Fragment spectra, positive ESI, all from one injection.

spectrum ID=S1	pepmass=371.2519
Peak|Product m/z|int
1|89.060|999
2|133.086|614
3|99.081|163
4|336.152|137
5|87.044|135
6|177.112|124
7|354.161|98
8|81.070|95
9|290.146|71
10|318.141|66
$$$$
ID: Low-mass fragments fit 133.086 C6H13O3+, 99.081 C6H11O+, 89.060 C4H9O2+, 87.044 C4H7O2+, 81.070 C6H9+. Possible markers: 133.086 (polyethylene glycol unit), 89.060 (polyethylene glycol unit). Observed at 332 s.

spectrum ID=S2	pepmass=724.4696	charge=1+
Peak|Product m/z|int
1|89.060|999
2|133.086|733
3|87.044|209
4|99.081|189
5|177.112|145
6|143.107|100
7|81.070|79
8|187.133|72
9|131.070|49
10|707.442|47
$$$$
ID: Ion C32H70NO16+, likely [M+NH4]+ of C32H66O16; structure open. Likely class: Organooxygen compounds. (p = 0.80). Observed at 333 s.
Assigned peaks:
- 81.070: C6H9+
- 87.044: C4H7O2+
- 89.060: C4H9O2+
- 99.081: C6H11O+
- 131.070: C6H11O3+
- 133.086: C6H13O3+
- 143.107: C8H15O2+
- 177.112: C8H17O4+
- 187.133: C10H19O3+
- 707.442: C32H67O16+ (loss of NH3)

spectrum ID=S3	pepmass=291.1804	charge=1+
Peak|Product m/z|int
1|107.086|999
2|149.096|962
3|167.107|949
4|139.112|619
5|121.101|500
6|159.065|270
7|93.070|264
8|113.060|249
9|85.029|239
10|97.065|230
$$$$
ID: Ion C14H27O6+, likely [M+H]+ of C14H26O6; structure open. (p = 0.88). Observed at 334 s.
Assigned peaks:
- 85.029: C4H5O2+
- 93.070: C7H9+
- 97.065: C6H9O+
- 107.086: C8H11+
- 113.060: C6H9O2+
- 121.101: C9H13+
- 139.112: C9H15O+
- 149.096: C10H13O+
- 159.065: C7H11O4+

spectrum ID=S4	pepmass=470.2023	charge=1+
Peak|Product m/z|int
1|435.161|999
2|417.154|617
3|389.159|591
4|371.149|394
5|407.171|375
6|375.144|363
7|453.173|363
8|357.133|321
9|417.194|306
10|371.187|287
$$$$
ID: Ion C22H32NO10+, likely [M+NH4]+ of C22H28O10; structure open. (p = 0.94). Observed at 337 s.
Assigned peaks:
- 357.133: C20H21O6+
- 371.149: C21H23O6+ (loss of CH9NO4)
- 375.144: C20H23O7+ (loss of C2H9NO3)
- 389.159: C21H25O7+ (loss of CH7NO3)
- 407.171: C21H27O8+ (loss of CH5NO2)

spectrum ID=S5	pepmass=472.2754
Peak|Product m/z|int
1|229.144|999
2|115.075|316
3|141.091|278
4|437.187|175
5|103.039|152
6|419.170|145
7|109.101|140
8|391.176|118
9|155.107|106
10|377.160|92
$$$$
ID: Tentative composition C20H42NO11+. (p = 0.67). Observed at 337 s.
Assigned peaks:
- 103.039: C4H7O3+
- 109.101: C8H13+
- 115.075: C6H11O2+
- 141.091: C8H13O2+
- 155.107: C9H15O2+
- 229.144: C12H21O4+

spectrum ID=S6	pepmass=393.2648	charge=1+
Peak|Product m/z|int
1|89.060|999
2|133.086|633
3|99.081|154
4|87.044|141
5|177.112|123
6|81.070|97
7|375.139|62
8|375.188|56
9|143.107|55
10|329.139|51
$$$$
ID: Tentative composition C23H37O5+. (p = 0.70). Observed at 338 s.
Assigned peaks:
- 81.070: C6H9+
- 87.044: C4H7O2+
- 99.081: C6H11O+
- 143.107: C8H15O2+

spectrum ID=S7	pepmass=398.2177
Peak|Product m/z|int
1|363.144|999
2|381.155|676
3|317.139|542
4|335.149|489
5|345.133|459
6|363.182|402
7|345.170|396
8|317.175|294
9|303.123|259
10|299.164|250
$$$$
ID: Ion C20H32NO7+, likely [M+NH4]+ of C20H28O7; structure open. (p = 0.87). Observed at 340 s.
Assigned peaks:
- 299.164: C19H23O3+ (loss of CH9NO4)
- 303.123: C17H19O5+ (loss of C3H13NO2)
- 317.139: C18H21O5+ (loss of C2H11NO2)
- 317.175: C19H25O4+ (loss of CH7NO3)
- 335.149: C18H23O6+ (loss of C2H9NO)
- 345.170: C20H25O5+ (loss of 2 H2O + NH3)
- 363.182: C20H27O6+ (loss of H2O + NH3)

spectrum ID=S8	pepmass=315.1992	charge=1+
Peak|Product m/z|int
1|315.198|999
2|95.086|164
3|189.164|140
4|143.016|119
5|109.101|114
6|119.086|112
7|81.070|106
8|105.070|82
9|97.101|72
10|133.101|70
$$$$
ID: Ranked ion formulas (unconfirmed): C17H31O3S+, score 0.37. Low-mass fragments fit 109.101 C8H13+, 105.070 C8H9+, 97.101 C7H13+, 95.086 C7H11+, 81.070 C6H9+. Observed at 344 s.

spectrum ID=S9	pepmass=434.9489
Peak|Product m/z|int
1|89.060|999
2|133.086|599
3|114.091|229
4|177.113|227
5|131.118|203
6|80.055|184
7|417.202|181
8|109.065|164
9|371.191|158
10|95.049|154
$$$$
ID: Low-mass fragments fit 133.086 C6H13O3+, 131.118 C6H15N2O+, 114.091 C6H12NO+, 109.065 C7H9O+, 95.049 C6H7O+, 89.060 C4H9O2+. Possible markers: 133.086 (polyethylene glycol unit), 89.060 (polyethylene glycol unit). Observed at 347 s.

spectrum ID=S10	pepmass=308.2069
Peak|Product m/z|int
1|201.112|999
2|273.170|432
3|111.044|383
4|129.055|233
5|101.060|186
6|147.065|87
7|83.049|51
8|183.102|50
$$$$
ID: Composition C14H30NO6+; not identified further. Likely class: Fatty Acyls. (p = 0.99). Observed at 350 s.
Assigned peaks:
- 83.049: C5H7O+
- 101.060: C5H9O2+
- 111.044: C6H7O2+
- 129.055: C6H9O3+
- 147.065: C6H11O4+
- 273.170: C14H25O5+ (loss of H2O + NH3)

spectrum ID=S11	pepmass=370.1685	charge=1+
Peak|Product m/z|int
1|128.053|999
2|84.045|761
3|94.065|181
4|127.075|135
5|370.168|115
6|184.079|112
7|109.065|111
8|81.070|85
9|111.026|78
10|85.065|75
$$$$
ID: Ion C18H28NO5S+, likely [M+H]+ of C18H27NO5S; structure open. (p = 0.83). Observed at 353 s.
Assigned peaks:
- 81.070: C6H9+
- 84.045: C4H6NO+
- 85.065: C5H9O+
- 94.065: C6H8N+
- 109.065: C7H9O+
- 111.026: C6H7S+
- 127.075: C7H11O2+
- 128.053: C6H10NS+
- 184.079: C9H14NOS+
- 370.168: C18H28NO5S+ (precursor)

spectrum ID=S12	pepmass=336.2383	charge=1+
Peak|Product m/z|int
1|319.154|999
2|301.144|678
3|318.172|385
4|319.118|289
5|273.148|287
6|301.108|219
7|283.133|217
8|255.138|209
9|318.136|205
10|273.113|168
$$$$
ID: Composition C16H34NO6+; not identified further. This ion alone may not settle the call. Some main peaks are unassigned, so the spectrum may be mixed. Observed at 353 s.

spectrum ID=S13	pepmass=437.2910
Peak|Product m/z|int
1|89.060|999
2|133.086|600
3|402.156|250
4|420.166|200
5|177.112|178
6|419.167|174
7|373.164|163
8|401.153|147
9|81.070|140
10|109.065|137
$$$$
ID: Low-mass fragments fit 133.086 C6H13O3+, 109.065 C7H9O+, 89.060 C4H9O2+, 81.070 C6H9+. Possible markers: 133.086 (polyethylene glycol unit), 89.060 (polyethylene glycol unit). Observed at 353 s.

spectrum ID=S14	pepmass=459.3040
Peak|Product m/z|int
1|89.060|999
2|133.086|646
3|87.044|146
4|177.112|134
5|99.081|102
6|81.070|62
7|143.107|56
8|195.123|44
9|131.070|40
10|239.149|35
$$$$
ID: Low-mass fragments fit 143.107 C8H15O2+, 133.086 C6H13O3+, 99.081 C6H11O+, 89.060 C4H9O2+, 87.044 C4H7O2+, 81.070 C6H9+. Possible markers: 133.086 (polyethylene glycol unit), 89.060 (polyethylene glycol unit). Observed at 355 s.

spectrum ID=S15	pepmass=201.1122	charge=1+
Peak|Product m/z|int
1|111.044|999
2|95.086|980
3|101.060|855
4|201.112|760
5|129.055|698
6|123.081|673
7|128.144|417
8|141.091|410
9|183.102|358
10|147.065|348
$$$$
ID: The ion at 101.060 would be the monomer if this is a proton-bound dimer. Losses from the precursor: H2O to 183.102, C2H4O2 to 141.091. Low-mass fragments fit 147.065 C6H11O4+, 141.091 C8H13O2+, 129.055 C6H9O3+, 123.081 C8H11O+, 111.044 C6H7O2+, 101.060 C5H9O2+, 95.086 C7H11+. Observed at 356 s.

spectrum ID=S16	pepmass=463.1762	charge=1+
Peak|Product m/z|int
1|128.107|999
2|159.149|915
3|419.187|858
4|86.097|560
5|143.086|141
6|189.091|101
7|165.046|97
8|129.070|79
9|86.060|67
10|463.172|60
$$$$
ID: Tentative composition C21H33Cl2N2O5+. (p = 0.72). Observed at 358 s.
Assigned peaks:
- 86.060: C4H8NO+
- 86.097: C5H12N+
- 128.107: C7H14NO+
- 129.070: C10H9+
- 143.086: C11H11+
- 159.149: C8H19N2O+
- 165.046: C10H10Cl+
- 189.091: C12H13O2+
- 419.187: C20H33Cl2N2O3+ (loss of CO2)
- 463.172: C21H33Cl2N2O5+ (precursor)

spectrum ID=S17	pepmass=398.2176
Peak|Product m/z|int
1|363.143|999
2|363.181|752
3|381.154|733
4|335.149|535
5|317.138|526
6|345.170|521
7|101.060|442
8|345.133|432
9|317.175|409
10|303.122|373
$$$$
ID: Ion C20H32NO7+, likely [M+NH4]+ of C20H28O7; structure open. (p = 0.99). Observed at 360 s.
Assigned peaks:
- 101.060: C5H9O2+
- 303.122: C17H19O5+ (loss of C3H13NO2)
- 317.138: C18H21O5+ (loss of C2H11NO2)
- 317.175: C19H25O4+ (loss of CH7NO3)
- 335.149: C18H23O6+ (loss of C2H9NO)
- 345.170: C20H25O5+ (loss of 2 H2O + NH3)
- 363.181: C20H27O6+ (loss of H2O + NH3)

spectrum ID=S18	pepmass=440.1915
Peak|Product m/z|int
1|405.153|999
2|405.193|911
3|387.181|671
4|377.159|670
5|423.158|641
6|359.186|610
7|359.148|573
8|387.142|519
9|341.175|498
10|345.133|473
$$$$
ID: Ion C21H30NO9+, likely [M+NH4]+ of C21H26O9; structure open. (p = 0.94). Observed at 362 s.
Assigned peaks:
- 345.133: C19H21O6+ (loss of C2H9NO3)
- 359.148: C20H23O6+ (loss of CH7NO3)
- 377.159: C20H25O7+ (loss of CH5NO2)

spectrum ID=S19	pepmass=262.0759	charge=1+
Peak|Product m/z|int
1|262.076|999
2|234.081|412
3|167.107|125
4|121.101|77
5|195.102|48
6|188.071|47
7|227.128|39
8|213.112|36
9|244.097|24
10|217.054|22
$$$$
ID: Likely metal adduct ion. (p = 0.50). Observed at 363 s.

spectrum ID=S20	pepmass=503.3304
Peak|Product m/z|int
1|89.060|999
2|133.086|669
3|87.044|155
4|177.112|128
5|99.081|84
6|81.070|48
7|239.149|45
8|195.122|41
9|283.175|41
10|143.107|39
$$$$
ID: Low-mass fragments fit 133.086 C6H13O3+, 99.081 C6H11O+, 89.060 C4H9O2+, 87.044 C4H7O2+. Possible markers: 133.086 (polyethylene glycol unit), 89.060 (polyethylene glycol unit). Observed at 364 s.

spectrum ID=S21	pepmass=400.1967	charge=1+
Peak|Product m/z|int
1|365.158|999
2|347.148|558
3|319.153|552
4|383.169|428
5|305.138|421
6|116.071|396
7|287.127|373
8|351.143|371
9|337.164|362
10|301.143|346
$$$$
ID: Composition C19H30NO8+; not identified further. (p = 1.00). Observed at 365 s.
Assigned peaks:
- 287.127: C17H19O4+
- 305.138: C17H21O5+ (loss of C2H9NO3)
- 319.153: C18H23O5+ (loss of CH7NO3)
- 351.143: C18H23O7+ (loss of CH7NO)

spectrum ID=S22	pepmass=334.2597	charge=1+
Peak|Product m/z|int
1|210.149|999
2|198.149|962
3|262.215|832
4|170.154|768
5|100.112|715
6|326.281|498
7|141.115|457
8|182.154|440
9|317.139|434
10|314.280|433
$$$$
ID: Ranked ion formulas (unconfirmed): C17H36NO5+, score 0.10. Low-mass fragments fit 170.154 C10H20NO+, 100.112 C6H14N+. Observed at 366 s.

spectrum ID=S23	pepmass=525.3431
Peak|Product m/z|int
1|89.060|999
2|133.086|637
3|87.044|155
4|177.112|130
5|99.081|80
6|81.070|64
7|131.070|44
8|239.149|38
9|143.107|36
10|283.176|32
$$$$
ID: Ranked ion formulas (unconfirmed): C29H49O8+, score 0.60. If C29H49O8+: assigned ions: 131.070 C6H11O3+, 99.081 C6H11O+, 87.044 C4H7O2+, 81.070 C6H9+. Observed at 368 s.

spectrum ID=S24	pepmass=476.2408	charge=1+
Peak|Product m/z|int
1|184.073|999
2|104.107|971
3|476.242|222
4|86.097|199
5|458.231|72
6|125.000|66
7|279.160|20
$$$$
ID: Tentatively the lipid LPC 14:4;O (C22H38NO8P, [M+H]+). This scan alone may not settle the call. (p = 0.51). Observed at 371 s.
Assigned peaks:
- 86.097: C5H12N+
- 104.107: C5H14NO+
- 125.000: C2H6O4P+
- 184.073: C5H15NO4P+
- 458.231: C22H37NO7P+ (loss of H2O)
- 476.242: C22H39NO8P+ (precursor)

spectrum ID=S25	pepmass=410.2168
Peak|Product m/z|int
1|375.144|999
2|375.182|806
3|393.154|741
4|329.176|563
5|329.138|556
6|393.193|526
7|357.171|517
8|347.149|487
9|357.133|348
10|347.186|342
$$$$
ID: Ion C21H32NO7+, likely [M+NH4]+ of C21H28O7; structure open. (p = 0.98). Observed at 374 s.
Assigned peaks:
- 329.138: C19H21O5+ (loss of C2H11NO2)
- 329.176: C20H25O4+ (loss of CH7NO3)
- 347.149: C19H23O6+ (loss of C2H9NO)
- 347.186: C20H27O5+ (loss of CH5NO2)
- 357.171: C21H25O5+ (loss of 2 H2O + NH3)

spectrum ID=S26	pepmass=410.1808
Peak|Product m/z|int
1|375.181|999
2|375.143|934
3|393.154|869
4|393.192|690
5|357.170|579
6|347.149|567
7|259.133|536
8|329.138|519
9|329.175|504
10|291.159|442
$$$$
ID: Ion C20H28NO8+, likely [M+NH4]+ of C20H24O8; structure open. (p = 0.94). Observed at 378 s.
Assigned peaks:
- 259.133: C16H19O3+
- 291.159: C17H23O4+
- 329.138: C19H21O5+ (loss of CH7NO3)
- 347.149: C19H23O6+ (loss of CH5NO2)
- 375.143: C20H23O7+ (loss of H2O + NH3)
- 393.154: C20H25O8+ (loss of NH3)

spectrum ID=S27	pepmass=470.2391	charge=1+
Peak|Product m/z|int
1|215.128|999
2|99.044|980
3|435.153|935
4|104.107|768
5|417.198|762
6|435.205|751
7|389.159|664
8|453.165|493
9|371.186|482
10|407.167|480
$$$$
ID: Tentative composition C23H36NO9+. (p = 0.86). Observed at 380 s.
Assigned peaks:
- 99.044: C5H7O2+
- 215.128: C11H19O4+
- 371.186: C22H27O5+ (loss of CH9NO4)

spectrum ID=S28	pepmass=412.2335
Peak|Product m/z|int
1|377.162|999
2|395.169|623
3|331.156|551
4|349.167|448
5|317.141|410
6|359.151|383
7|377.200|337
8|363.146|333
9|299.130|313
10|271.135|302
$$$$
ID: Composition C21H34NO7+; not identified further. This scan alone may not settle the call. Observed at 385 s.

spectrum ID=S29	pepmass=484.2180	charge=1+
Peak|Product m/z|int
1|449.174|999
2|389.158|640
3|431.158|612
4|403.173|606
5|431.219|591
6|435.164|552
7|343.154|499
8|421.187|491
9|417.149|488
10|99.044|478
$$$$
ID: Composition C23H34NO10+; not identified further. This scan alone may not settle the call. Observed at 391 s.

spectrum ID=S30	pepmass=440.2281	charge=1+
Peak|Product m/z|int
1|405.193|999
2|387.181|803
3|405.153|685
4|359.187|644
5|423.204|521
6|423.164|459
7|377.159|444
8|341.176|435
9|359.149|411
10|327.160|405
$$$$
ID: Ion C22H34NO8+, likely [M+NH4]+ of C22H30O8; structure open. (p = 0.97). Observed at 395 s.
Assigned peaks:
- 327.160: C20H23O4+
- 341.176: C21H25O4+ (loss of CH9NO4)
- 359.149: C20H23O6+ (loss of C2H11NO2)
- 359.187: C21H27O5+ (loss of CH7NO3)
- 377.159: C20H25O7+ (loss of C2H9NO)
- 387.181: C22H27O6+ (loss of 2 H2O + NH3)

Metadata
Source given for the study: Ocean Environmental Samples
Acquired on: Q Exactive
Study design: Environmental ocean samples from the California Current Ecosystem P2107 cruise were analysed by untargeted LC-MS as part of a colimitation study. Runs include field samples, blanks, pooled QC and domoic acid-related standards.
Method: Q Exactive
Study: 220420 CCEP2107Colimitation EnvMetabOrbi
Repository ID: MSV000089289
